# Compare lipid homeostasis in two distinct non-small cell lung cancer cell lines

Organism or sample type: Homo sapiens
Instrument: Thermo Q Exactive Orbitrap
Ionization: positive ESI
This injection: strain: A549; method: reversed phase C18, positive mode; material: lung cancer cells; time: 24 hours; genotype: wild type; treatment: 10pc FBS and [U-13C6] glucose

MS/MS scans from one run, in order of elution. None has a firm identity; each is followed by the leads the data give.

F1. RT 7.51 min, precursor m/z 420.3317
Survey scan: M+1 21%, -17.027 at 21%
(57.0700,14) C4H9+, (71.0855,2), (73.0282,2), (99.1165,2), (108.0681,1), (171.1377,100) C10H19O2+, (172.9812,2), (248.0975,2), (310.7646,2), (323.9851,2)
-> Tentatively Triethylene glycol bis(2-ethylhexanoate), CCCCC(CC)C(=O)OCCOCCOCCOC(=O)C(CC)CCCC (C22H42O6, [M+NH4]+).
Chance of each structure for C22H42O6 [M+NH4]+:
Triethylene glycol bis(2-ethylhexanoate), CCCCC(CC)C(=O)OCCOCCOCCOC(=O)C(CC)CCCC, p=0.59
none of these, p=0.41

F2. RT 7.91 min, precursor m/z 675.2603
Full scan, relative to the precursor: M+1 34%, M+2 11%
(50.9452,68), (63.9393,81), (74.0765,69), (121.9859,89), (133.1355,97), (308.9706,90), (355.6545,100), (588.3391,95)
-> Tentative composition C33H50KO8P2+. This ion alone may not settle the call. Some main peaks are unassigned, so the spectrum may be mixed.

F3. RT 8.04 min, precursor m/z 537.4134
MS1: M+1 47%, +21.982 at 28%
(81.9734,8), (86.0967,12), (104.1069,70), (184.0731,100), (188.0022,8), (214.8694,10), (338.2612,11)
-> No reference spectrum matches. Formula: undetermined. Fragments with one fitting formula: 104.1069 C5H14NO+, 86.0967 C5H12N+.

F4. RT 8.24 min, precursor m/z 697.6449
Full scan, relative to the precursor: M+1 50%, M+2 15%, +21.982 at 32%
(100.1120,100) C6H14N+, (162.0170,13), (247.0039,14), (364.3558,18) C24H46NO+, (379.3664,35) C24H47N2O+, (381.3829,98) C24H49N2O+, (397.3760,64), (594.3092,15), (643.6080,46), (661.6212,43) C42H81N2O3+ (loss of 2 H2O)
-> Ion C42H85N2O5+, likely [M+H]+ of C42H84N2O5; structure open.
Chance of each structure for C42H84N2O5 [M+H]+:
CCCCCCC(O)CCCCCCCCCCC(=O)NCCCCCCNC(=O)CCCCCCCCCCC(O)CCCCCCO (in silico), p=0.16
none of these, p=0.84

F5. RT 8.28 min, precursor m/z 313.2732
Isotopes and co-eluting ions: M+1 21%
(57.0700,68) C4H9+, (71.0854,58) C5H11+, (83.0851,18) C6H11+, (85.1011,31) C6H13+, (95.0853,31) C7H11+, (97.1011,17) C7H13+, (109.1008,18) C8H13+, (181.0826,17), (299.0621,30), (313.2726,100) C19H37O3+ precursor
-> Likely the lipid MG 16:0 (C19H38O4, [M+H-H2O]+).

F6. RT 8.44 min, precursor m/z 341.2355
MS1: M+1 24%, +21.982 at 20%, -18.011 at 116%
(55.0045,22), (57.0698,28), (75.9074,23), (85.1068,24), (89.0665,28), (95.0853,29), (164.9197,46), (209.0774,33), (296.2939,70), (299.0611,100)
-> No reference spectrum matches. Formula: undetermined. Fragments with one fitting formula: 95.0853 C7H11+, 57.0698 C4H9+.

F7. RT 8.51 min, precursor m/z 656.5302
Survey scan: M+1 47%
(57.0700,16) C4H9+, (71.0853,27) C5H11+, (73.0646,10) C4H9O+, (85.1007,21) C6H13+, (89.0595,100), (133.0857,31), (177.1119,20), (241.1461,11) C16H19NO+•, (442.7121,10), (646.4556,10)
-> [M+NH4]+ of C34H70O10; a weak lead is CCCCCCCCCCCCCCCCOCCOCCOCCOCCOCCOCCOCCOCCOCCO or something close to it.
Chance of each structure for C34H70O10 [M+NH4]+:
CCCCCCCCCCCCCCCCOCCOCCOCCOCCOCCOCCOCCOCCOCCO, p=0.69
none of these, p=0.31

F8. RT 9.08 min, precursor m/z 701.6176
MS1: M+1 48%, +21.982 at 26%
(105.0697,24) C8H9+, (117.0697,15) C9H9+, (131.0853,16) C10H11+, (145.1009,6) C11H13+, (201.1634,4), (355.2986,13) C25H39O+, (367.2995,7) C26H39O+, (384.3251,100) C26H42NO+, (401.3517,46) C26H45N2O+, (665.5996,7) C44H77N2O2+ (loss of 2 H2O)
-> Tentative composition C44H81N2O4+.
Chance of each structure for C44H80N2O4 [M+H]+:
CCCCCCC(O)CCCCCCCCCCC(=O)NCc1cccc(CNC(=O)CCCCCCCCCCC(O)CCCCCC)c1, p=0.33
none of these, p=0.67

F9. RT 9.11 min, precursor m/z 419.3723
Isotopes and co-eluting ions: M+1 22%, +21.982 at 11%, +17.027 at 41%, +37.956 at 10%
(57.0701,63) C4H9+, (71.0855,93) C5H11+, (85.1010,49) C6H13+, (89.0595,58), (91.9974,16), (94.0734,15), (117.0223,12), (133.0856,33), (149.0232,100), (185.0295,31)
-> Tentative composition C24H51O5+.
Chance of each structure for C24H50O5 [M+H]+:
2-[2-[2-(2-hexadecoxyethoxy)ethoxy]ethoxy]ethanol, CCCCCCCCCCCCCCCCOCCOCCOCCOCCO, p=0.49
none of these, p=0.51

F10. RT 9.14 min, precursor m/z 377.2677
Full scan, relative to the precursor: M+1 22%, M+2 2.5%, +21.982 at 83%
(57.0700,100) C4H9+, (71.0854,54) C5H11+, (71.8894,1), (71.9701,1), (99.1166,2), (107.8463,1), (117.1392,1), (149.0230,74) C8H5O3+, (167.0346,2), (346.1550,1)
-> Ion C23H37O4+, likely [M+H]+ of C23H36O4; structure open.
Chance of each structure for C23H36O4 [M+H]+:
CC(C)CCCCCOC(=O)c1ccccc1C(=O)OCCCCC(C)C (in silico), p=0.12
none of these, p=0.88

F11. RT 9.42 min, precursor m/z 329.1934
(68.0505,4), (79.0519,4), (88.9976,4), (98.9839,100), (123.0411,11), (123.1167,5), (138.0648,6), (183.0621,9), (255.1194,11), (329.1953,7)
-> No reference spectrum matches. Formula candidates: C15H30NaO6+, score 0.31. The spectrum may be mixed.

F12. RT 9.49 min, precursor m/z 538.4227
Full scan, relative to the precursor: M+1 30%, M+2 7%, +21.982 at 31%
(60.0809,4) C3H10N+, (86.0962,12) C5H12N+, (104.1067,100) C5H14NO+, (124.9997,8) C2H6O4P+, (167.9792,14), (184.0722,20) C5H15NO4P+, (191.9288,4), (204.8209,4), (444.6910,4), (538.4199,17) C28H61NO6P+ precursor
-> Ion C28H61NO6P+, likely [M+H]+ of C28H60NO6P; structure open. Likely class: Glycerophospholipids.

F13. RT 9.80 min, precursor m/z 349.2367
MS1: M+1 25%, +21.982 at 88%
(57.0700,49) C4H9+, (61.9503,3), (85.1008,20) C6H13+, (88.9919,3), (149.0231,100) C8H5O3+, (174.0513,4), (291.0240,5)
-> [M+H]+ of C21H32O4; a weak lead is 2-O-(8-methylnonyl) 1-O-propyl benzene-1,2-dicarboxylate, CCCOC(=O)c1ccccc1C(=O)OCCCCCCCC(C)C or something close to it.

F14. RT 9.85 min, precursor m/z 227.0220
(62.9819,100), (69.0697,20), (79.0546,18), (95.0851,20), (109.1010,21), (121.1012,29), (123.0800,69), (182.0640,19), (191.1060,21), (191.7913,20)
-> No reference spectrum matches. Formula: undetermined. Fragments with one fitting formula: 79.0546 C6H7+, 69.0697 C5H9+. The spectrum may be mixed.

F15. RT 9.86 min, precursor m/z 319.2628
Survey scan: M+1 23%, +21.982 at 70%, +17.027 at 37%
(67.0542,30) C5H7+, (81.0696,40) C6H9+, (93.0698,44) C7H9+, (95.0853,46) C7H11+, (119.0852,48) C9H11+, (121.1011,69) C9H13+, (133.1007,46) C10H13+, (175.1478,31) C13H19+, (287.2345,38), (319.2634,100) C21H35O2+ precursor
-> A weak lead: FA 20:3;O methyl ester, C21H36O3, [M+H-H2O]+.

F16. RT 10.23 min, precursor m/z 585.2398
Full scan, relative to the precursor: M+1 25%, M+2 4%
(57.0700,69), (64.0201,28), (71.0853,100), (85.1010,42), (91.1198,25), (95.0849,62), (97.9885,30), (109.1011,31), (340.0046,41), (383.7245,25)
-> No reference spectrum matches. Formula: undetermined. Fragments with one fitting formula: 109.1011 C8H13+, 95.0849 C7H11+, 85.1010 C6H13+, 71.0853 C5H11+, 57.0700 C4H9+.

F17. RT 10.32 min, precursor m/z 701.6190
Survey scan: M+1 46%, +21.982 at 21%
(105.0698,21) C8H9+, (117.0697,14) C9H9+, (131.0852,13) C10H11+, (145.1010,4) C11H13+, (173.1319,4), (355.2992,14) C25H39O+, (367.2956,4) C21H39N2O3+, (384.3250,100) C26H42NO+, (401.3521,42) C26H45N2O+, (665.5939,6) C44H77N2O2+ (loss of 2 H2O)
-> Tentative composition C44H81N2O4+.
Chance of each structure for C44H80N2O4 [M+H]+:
CCCCCCC(O)CCCCCCCCCCC(=O)NCc1cccc(CNC(=O)CCCCCCCCCCC(O)CCCCCC)c1, p=0.33
none of these, p=0.67

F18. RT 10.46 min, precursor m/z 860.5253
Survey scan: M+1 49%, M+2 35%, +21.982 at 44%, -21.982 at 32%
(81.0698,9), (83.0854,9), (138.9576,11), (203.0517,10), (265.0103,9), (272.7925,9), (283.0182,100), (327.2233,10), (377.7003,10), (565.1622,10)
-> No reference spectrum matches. Formula: undetermined. Fragments with one fitting formula: 83.0854 C6H11+, 81.0698 C6H9+.

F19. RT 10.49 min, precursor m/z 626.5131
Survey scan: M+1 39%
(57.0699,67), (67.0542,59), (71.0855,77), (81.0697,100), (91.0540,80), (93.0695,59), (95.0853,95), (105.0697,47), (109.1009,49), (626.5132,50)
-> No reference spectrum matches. Formula candidates: C40H68NO4+, score 0.73. If C40H68NO4+: peaks explained: 109.1009 C8H13+, 105.0697 C8H9+, 95.0853 C7H11+, 93.0695 C7H9+, 91.0540 C7H7+, 81.0697 C6H9+, 71.0855 C5H11+, 67.0542 C5H7+, 57.0699 C4H9+.

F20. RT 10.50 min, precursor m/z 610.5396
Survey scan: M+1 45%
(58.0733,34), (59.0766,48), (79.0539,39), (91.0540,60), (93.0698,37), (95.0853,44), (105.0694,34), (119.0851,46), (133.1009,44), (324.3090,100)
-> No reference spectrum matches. Formula: undetermined. Fragments with one fitting formula: 133.1009 C10H13+, 119.0851 C9H11+, 105.0694 C8H9+, 95.0853 C7H11+, 93.0698 C7H9+, 91.0540 C7H7+, 79.0539 C6H7+.

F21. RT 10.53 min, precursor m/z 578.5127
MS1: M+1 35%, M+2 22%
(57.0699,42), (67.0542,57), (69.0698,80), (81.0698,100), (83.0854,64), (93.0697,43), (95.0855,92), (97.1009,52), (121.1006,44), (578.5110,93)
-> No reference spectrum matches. Formula candidates: C36H68NO4+, score 0.89. If C36H68NO4+: main product ions: 121.1006 C9H13+, 97.1009 C7H13+, 95.0855 C7H11+, 93.0697 C7H9+, 83.0854 C6H11+, 81.0698 C6H9+, 69.0698 C5H9+, 67.0542 C5H7+, 57.0699 C4H9+.

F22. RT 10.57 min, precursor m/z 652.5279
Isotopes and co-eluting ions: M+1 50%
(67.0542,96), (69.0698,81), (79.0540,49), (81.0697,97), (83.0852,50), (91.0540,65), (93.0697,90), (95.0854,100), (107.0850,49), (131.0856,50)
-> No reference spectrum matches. Formula candidates: C42H70NO4+, score 0.36; C35H75NO7P+, score 0.30. Fragments with one fitting formula: 131.0856 C10H11+, 107.0850 C8H11+, 95.0854 C7H11+, 93.0697 C7H9+, 91.0540 C7H7+, 83.0852 C6H11+, 81.0697 C6H9+, 79.0540 C6H7+, 69.0698 C5H9+, 67.0542 C5H7+.

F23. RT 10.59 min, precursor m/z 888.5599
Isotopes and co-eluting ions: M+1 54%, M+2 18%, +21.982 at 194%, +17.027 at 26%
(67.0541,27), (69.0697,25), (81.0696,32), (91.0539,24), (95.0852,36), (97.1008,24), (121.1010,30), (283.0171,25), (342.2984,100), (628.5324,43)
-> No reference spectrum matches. Formula: undetermined. Fragments with one fitting formula: 121.1010 C9H13+, 97.1008 C7H13+, 95.0852 C7H11+, 91.0539 C7H7+, 81.0696 C6H9+, 69.0697 C5H9+, 67.0541 C5H7+.

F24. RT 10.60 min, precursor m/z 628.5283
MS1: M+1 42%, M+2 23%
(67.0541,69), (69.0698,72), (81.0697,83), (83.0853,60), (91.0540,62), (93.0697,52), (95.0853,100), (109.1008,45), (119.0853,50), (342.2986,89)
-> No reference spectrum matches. Formula candidates: C40H70NO4+, score 0.84. If right, neutral C40H66O4, [M+NH4]+. If C40H70NO4+: peaks explained: 342.2986 C20H40NO3+, 119.0853 C9H11+, 109.1008 C8H13+, 95.0853 C7H11+, 93.0697 C7H9+, 91.0540 C7H7+, 83.0853 C6H11+, 81.0697 C6H9+, 69.0698 C5H9+, 67.0541 C5H7+.

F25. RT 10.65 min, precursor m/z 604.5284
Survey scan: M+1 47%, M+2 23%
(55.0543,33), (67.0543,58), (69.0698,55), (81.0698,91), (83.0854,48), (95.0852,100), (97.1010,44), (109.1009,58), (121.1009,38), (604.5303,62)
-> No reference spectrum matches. Formula candidates: C38H70NO4+, score 0.73. If C38H70NO4+: main product ions: 121.1009 C9H13+, 109.1009 C8H13+, 97.1010 C7H13+, 95.0852 C7H11+, 83.0854 C6H11+, 81.0698 C6H9+, 69.0698 C5H9+, 67.0543 C5H7+, 55.0543 C4H7+.

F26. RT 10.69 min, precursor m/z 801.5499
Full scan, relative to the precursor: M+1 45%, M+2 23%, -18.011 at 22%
(113.8734,3), (184.0732,13), (184.9836,3), (219.1738,100) C15H23O+ from *Cc1cc(C(C)(C)C)c(O)c(C(C)(C)C)c1, (351.0450,3), (532.1974,4)
-> [M+NH4]+ of C48H69N3O6, probably Irganox 3114, CC(C)(C)c1cc(Cn2c(=O)n(Cc3cc(C(C)(C)C)c(O)c(C(C)(C)C)c3)c(=O)n(Cc3cc(C(C)(C)C)c(O)c(C(C)(C)C)c3)c2=O)cc(C(C)(C)C)c1O.
Chance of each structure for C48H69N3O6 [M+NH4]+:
Irganox 3114, CC(C)(C)c1cc(Cn2c(=O)n(Cc3cc(C(C)(C)C)c(O)c(C(C)(C)C)c3)c(=O)n(Cc3cc(C(C)(C)C)c(O)c(C(C)(C)C)c3)c2=O)cc(C(C)(C)C)c1O, p=0.75
none of these, p=0.25

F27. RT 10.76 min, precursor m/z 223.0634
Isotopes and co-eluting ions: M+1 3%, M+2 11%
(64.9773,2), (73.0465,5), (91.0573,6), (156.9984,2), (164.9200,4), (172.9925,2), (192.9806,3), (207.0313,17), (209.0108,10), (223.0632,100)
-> Likely siloxane background ion.

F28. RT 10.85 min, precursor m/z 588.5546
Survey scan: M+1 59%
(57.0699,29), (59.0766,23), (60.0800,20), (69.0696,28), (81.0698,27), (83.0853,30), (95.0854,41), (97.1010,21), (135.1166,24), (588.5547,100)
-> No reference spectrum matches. Formula candidates: C35H74NO5+, score 0.60. If C35H74NO5+: fragments: 135.1166 C10H15+, 97.1010 C7H13+, 95.0854 C7H11+, 83.0853 C6H11+, 81.0698 C6H9+, 69.0696 C5H9+, 57.0699 C4H9+.

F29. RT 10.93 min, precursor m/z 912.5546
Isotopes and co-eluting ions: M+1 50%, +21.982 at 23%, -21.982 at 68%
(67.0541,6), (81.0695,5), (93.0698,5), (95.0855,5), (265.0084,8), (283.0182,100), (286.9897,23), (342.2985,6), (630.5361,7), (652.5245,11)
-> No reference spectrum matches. Formula: undetermined. Fragments with one fitting formula: 81.0695 C6H9+, 67.0541 C5H7+.

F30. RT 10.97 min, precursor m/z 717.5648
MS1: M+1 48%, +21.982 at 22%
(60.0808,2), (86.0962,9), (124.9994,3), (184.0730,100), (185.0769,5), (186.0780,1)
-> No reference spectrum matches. Formula candidates: C38H78N4O6P+, score 0.11. Fragments with one fitting formula: 86.0962 C5H12N+.
